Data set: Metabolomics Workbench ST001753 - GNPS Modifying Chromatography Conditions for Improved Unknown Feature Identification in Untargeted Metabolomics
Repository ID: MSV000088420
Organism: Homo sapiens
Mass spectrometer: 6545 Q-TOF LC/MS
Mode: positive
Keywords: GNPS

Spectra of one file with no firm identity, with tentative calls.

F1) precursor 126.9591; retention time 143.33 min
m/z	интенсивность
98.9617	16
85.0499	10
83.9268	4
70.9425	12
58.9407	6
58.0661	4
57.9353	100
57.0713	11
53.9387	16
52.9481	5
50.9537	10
Reads as inorganic or metal-containing ion.

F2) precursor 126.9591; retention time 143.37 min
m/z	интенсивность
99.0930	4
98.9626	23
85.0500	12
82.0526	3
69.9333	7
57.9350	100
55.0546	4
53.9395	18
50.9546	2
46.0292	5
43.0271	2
Reads as inorganic or metal-containing ion.

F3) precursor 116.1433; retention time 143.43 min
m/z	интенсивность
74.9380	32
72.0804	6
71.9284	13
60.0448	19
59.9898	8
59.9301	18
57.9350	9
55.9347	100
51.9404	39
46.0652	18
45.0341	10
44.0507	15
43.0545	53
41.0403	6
C7H18N+; most likely C7H17N as [M+H]+. No structure assigned. Much of the strong signal is not assigned to this ion.

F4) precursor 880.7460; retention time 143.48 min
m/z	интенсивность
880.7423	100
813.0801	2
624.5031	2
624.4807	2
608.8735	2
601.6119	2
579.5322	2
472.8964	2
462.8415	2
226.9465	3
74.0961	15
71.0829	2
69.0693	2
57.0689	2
By mass alone: 74.0961 C4H12N+, 69.0693 C5H9+.

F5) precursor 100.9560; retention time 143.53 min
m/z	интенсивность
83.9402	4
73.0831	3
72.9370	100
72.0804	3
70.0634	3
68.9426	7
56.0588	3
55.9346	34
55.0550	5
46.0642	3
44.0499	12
Reads as inorganic or metal-containing ion.

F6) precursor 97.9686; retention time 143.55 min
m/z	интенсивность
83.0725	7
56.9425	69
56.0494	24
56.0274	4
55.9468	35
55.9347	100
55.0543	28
Reads as inorganic or metal-containing ion.

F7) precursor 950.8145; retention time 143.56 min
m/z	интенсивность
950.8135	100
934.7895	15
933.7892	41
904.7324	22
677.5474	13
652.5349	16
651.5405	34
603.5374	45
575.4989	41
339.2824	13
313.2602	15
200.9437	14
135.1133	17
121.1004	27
Composition C61H108NO6+; not identified further.

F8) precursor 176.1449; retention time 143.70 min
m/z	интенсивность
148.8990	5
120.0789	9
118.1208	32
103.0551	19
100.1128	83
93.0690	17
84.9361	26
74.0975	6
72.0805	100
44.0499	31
By mass alone: 72.0805 C4H10N+, 44.0499 C2H6N+.

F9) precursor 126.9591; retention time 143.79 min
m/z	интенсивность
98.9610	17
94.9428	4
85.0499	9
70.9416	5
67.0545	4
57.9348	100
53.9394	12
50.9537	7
Reads as inorganic or metal-containing ion.

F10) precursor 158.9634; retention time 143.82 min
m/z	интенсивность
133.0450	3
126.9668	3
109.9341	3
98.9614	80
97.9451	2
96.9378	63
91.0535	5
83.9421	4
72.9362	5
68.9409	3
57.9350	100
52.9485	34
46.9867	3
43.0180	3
Reads as inorganic or metal-containing ion.

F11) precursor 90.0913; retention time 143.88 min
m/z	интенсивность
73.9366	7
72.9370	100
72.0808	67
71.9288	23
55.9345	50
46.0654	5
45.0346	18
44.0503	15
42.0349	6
Composition C4H12NO+; not identified further. Much of the strong signal is not assigned to this ion.

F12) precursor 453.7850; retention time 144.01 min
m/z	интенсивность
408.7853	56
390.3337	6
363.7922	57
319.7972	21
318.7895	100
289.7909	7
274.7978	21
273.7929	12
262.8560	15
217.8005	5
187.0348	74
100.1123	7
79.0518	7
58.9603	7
Reads as inorganic or metal-containing ion.

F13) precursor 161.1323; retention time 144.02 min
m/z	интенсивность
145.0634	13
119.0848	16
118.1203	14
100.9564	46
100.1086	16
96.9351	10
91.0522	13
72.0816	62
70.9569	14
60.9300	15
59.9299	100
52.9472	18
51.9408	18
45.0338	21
Ion formula probably C12H17+. This spectrum alone may not be enough to confirm it. Much of the strong signal is not assigned to this ion.

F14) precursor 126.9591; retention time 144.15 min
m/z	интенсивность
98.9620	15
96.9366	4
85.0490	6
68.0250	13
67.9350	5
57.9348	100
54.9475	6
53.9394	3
Reads as inorganic or metal-containing ion.

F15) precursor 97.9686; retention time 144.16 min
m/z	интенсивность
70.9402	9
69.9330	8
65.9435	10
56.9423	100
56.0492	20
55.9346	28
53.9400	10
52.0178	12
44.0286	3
Reads as inorganic or metal-containing ion.

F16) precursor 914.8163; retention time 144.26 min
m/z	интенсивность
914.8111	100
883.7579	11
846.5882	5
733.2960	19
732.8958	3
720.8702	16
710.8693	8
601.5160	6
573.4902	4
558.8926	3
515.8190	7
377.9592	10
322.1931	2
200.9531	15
Ion formula probably C58H108NO6+.

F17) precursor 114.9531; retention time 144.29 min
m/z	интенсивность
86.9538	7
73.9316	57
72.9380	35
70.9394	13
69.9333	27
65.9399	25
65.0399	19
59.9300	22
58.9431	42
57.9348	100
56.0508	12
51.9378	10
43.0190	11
Reads as inorganic or metal-containing ion.

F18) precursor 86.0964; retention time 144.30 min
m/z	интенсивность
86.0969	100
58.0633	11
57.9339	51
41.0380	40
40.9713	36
Ion formula probably C5H12N+.

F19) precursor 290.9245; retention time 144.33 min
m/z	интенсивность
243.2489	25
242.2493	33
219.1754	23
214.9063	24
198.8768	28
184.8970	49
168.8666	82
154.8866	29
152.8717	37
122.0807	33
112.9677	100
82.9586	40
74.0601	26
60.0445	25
By mass alone: 74.0601 C3H8NO+, 60.0445 C2H6NO+.

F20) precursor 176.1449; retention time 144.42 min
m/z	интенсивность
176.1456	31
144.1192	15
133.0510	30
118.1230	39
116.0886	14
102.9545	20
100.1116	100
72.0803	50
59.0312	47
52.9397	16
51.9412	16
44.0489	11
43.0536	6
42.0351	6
Mass differences fit CH4O to 144.1192. By mass alone: 100.1116 C6H14N+, 72.0803 C4H10N+, 44.0489 C2H6N+, 43.0536 C3H7+.

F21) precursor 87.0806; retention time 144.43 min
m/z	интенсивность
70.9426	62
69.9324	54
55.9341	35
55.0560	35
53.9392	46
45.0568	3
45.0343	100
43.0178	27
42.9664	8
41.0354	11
C5H11O+; most likely C5H10O as [M+H]+. No structure assigned. Much of the strong signal is not assigned to this ion.

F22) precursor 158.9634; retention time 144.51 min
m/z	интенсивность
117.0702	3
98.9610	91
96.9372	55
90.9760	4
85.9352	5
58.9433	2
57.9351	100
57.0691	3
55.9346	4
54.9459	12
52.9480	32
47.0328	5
Reads as inorganic or metal-containing ion.

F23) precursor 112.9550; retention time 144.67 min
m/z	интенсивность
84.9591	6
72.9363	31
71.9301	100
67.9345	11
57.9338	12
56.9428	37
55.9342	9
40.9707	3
Reads as inorganic or metal-containing ion.

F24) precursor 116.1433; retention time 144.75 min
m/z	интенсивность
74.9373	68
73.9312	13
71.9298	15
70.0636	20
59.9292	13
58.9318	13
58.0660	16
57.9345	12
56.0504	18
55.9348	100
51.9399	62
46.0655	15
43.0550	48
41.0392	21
Ion formula probably C7H18N+. This spectrum alone may not be enough to confirm it. Much of the strong signal is not assigned to this ion.

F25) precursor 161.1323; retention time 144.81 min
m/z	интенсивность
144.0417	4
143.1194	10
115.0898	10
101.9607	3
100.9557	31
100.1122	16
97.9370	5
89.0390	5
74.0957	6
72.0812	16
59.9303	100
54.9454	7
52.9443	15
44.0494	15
Not annotated.

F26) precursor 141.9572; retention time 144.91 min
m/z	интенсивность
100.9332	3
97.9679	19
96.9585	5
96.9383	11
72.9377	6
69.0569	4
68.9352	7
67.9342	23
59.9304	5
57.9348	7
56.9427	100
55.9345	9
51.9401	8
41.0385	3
Reads as inorganic or metal-containing ion.

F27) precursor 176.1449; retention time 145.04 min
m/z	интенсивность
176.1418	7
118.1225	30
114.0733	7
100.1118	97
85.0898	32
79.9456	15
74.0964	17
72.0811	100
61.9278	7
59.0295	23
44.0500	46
By mass alone: 100.1118 C6H14N+, 74.0964 C4H12N+, 72.0811 C4H10N+, 44.0500 C2H6N+.

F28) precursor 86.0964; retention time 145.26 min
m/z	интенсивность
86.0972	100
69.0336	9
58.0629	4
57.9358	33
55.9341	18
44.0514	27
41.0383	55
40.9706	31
Composition C5H12N+; not identified further. A better scan would help confirm this.

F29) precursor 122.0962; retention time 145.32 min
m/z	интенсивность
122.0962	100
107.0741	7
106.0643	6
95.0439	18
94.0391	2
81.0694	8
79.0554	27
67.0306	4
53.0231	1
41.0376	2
Composition C8H12N+; not identified further.
